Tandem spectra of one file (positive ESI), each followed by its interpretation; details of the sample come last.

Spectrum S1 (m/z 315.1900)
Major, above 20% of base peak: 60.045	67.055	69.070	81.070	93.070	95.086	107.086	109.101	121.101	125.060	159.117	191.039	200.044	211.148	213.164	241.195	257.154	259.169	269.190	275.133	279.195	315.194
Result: Small ions: 159.117 C12H15+, 95.086 C7H11+, 81.070 C6H9+, 69.070 C5H9+, 60.045 C2H6NO+. RT 272 s.

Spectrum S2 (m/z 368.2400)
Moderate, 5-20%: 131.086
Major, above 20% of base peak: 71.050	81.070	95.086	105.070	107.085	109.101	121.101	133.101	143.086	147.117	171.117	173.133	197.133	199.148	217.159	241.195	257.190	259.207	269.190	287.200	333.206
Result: Best ion formula, uncertain: C18H35NNaO5+. Another ion of the same compound would help confirm this. Estimated probability 0.72. RT 272 s.

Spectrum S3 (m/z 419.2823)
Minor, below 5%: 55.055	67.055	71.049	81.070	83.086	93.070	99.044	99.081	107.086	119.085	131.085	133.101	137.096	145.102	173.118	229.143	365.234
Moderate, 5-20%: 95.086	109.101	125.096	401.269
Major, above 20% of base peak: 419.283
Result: Small ions: 109.101 C8H13+, 107.086 C8H11+, 95.086 C7H11+, 93.070 C7H9+, 81.070 C6H9+. RT 272 s.

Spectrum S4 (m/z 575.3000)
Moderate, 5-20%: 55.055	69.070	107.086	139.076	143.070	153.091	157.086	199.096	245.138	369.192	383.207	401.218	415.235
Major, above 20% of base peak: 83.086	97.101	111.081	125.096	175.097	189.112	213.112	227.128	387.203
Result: Small ions: 107.086 C8H11+, 97.101 C7H13+, 83.086 C6H11+, 69.070 C5H9+, 55.055 C4H7+. RT 273 s.

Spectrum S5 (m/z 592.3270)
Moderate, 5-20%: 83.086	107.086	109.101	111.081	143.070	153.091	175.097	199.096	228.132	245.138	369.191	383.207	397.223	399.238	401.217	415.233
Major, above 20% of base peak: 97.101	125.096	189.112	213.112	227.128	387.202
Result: Candidate ion formulas, none certain: C28H51NO10P+ (score 0.10, explains 100%). Small ions: 109.101 C8H13+, 107.086 C8H11+, 97.101 C7H13+, 83.086 C6H11+. RT 273 s.

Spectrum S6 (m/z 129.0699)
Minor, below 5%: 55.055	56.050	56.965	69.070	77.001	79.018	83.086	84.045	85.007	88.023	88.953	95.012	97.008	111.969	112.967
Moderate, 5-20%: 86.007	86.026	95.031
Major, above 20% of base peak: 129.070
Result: Best ion formula, uncertain: C10H9+. RT 274 s.

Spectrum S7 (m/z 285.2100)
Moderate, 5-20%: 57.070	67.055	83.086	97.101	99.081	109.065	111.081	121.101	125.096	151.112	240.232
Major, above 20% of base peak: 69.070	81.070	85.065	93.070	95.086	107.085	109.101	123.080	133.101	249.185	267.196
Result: Small ions: 109.101 C8H13+, 95.086 C7H11+, 85.065 C5H9O+, 81.070 C6H9+, 69.070 C5H9+. RT 275 s.

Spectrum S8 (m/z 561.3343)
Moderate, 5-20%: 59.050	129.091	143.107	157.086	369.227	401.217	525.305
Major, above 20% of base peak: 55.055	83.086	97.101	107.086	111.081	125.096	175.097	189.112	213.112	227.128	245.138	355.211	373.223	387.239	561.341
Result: Small ions: 107.086 C8H11+, 97.101 C7H13+, 83.086 C6H11+, 59.050 C3H7O+, 55.055 C4H7+. RT 275 s.

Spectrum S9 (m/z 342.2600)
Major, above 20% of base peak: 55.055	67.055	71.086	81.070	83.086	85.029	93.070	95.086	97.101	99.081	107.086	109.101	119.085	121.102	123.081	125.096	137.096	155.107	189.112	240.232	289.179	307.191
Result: Best ion formula, uncertain: C17H37NNaO4+. Another ion of the same compound would help confirm this. Estimated probability 0.66. RT 276 s.

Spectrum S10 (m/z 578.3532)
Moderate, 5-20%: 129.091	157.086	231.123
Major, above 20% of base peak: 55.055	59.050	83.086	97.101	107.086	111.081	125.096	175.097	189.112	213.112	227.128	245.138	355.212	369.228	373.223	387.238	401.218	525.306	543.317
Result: Assigned ions: 227.128 C12H19O4+, 189.112 C9H17O4+, 125.096 C8H13O+. Best ion formula, uncertain: C28H52NO11+. RT 276 s.

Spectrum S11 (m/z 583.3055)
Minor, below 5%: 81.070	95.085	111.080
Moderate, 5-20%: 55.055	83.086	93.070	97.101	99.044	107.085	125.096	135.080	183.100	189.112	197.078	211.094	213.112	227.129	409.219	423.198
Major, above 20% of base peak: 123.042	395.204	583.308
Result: Best ion formula, uncertain: C28H48NaO11+. Estimated probability 0.57. RT 276 s.

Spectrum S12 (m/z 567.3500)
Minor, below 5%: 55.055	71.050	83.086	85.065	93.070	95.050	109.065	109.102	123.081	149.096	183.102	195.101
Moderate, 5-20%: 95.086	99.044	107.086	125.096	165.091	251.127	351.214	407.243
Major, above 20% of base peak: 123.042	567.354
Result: Candidate ion formulas, none certain: C29H52NaO9+ (score 0.20, explains 100%). Small ions: 109.102 C8H13+, 107.086 C8H11+, 99.044 C5H7O2+, 95.086 C7H11+, 93.070 C7H9+. RT 277 s.

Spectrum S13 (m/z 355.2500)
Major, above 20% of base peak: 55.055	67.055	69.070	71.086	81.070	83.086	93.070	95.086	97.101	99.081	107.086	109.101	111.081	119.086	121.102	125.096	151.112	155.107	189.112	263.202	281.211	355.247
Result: Likely formula C20H34O5 ([M+H]+, ion C20H35O5+). Estimated probability 0.78. RT 277 s.

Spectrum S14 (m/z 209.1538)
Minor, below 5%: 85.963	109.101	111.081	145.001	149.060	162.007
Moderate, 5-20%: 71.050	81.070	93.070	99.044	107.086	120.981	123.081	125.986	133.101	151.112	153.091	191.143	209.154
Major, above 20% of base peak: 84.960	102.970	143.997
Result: Likely formula C13H20O2 ([M+H]+, ion C13H21O2+). Some main peaks are unassigned, so the spectrum may be mixed. RT 277 s.

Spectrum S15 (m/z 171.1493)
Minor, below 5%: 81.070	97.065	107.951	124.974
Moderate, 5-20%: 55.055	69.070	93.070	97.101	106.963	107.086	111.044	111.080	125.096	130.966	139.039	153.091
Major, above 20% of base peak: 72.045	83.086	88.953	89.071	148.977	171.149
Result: Main product ions: 89.071 C3H9N2O+, 83.086 C6H11+, 72.045 C3H6NO+. Likely 3-Cyclohexyl-1,1-dimethylurea, CN(C)C(=O)NC1CCCCC1 (C9H18N2O, [M+H]+). Estimated probability 0.71. RT 278 s.
Possible structures for C9H18N2O [M+H]+ (probability): 3-Cyclohexyl-1,1-dimethylurea, CN(C)C(=O)NC1CCCCC1 0.71; other 0.29

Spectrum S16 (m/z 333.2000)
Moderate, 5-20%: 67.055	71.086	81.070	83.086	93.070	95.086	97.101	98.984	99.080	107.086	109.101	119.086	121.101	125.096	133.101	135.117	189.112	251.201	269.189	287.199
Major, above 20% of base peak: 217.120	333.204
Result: Small ions: 109.101 C8H13+, 107.086 C8H11+, 95.086 C7H11+, 93.070 C7H9+, 81.070 C6H9+. RT 279 s.

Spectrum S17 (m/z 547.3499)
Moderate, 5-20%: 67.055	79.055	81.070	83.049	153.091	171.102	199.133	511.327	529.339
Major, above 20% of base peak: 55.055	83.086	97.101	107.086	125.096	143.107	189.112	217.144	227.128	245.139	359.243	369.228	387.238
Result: Candidate ion formulas, none certain: C28H51O10+ (score 0.47, explains 100%); C27H52N2O7P+ (score 0.19, explains 97%); C29H47N4O6+ (score 0.10, explains 100%). Small ions: 107.086 C8H11+, 97.101 C7H13+, 83.086 C6H11+, 79.055 C6H7+, 55.055 C4H7+. RT 280 s.

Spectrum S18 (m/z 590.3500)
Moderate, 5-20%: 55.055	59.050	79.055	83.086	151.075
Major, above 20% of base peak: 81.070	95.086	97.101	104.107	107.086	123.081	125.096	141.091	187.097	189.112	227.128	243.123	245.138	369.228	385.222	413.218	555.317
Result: Best ion formula, uncertain: C29H52NO11+. Estimated probability 0.67. RT 280 s.

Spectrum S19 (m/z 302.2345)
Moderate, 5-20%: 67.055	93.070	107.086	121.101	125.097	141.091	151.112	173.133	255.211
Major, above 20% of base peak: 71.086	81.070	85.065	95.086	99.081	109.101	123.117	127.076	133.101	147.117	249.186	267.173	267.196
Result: Peaks explained: 267.196 C16H27O3+, 127.076 C7H11O2+, 123.117 C9H15+, 109.101 C8H13+, 95.086 C7H11+, 85.065 C5H9O+. Best ion formula, uncertain: C16H32NO4+. Estimated probability 0.63. RT 281 s.

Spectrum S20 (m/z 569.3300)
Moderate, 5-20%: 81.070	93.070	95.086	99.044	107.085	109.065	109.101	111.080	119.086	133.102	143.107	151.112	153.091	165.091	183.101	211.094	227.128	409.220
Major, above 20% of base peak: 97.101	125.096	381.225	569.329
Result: Best ion formula, uncertain: C28H50NaO10+. RT 281 s.

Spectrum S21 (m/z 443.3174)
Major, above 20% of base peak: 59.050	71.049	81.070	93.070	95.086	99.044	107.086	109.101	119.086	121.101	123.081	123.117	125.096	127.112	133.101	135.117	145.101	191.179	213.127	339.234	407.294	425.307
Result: Ion formula C28H43O4+; adduct and structure open. This scan alone may not settle the call. Estimated probability 0.92. RT 282 s.

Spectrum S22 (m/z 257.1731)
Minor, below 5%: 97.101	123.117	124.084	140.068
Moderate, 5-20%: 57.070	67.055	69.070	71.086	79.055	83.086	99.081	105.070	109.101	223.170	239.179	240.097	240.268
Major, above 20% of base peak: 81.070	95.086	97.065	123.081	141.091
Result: Peaks explained: 141.091 C8H13O2+, 123.081 C8H11O+, 97.065 C6H9O+. Likely formula C14H24O4 ([M+H]+, ion C14H25O4+). Estimated probability 0.81. RT 282 s.

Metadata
Source: Homo sapiens
Acquired on: Q Exactive
Run details: extract: ethanol-water (9:1); clinical group: healthy; material: vagina; method: C18 positive ESI, Q Exactive
Study: Amerindians UrbanizationGradient
Tags: feces, urine, skin, urban
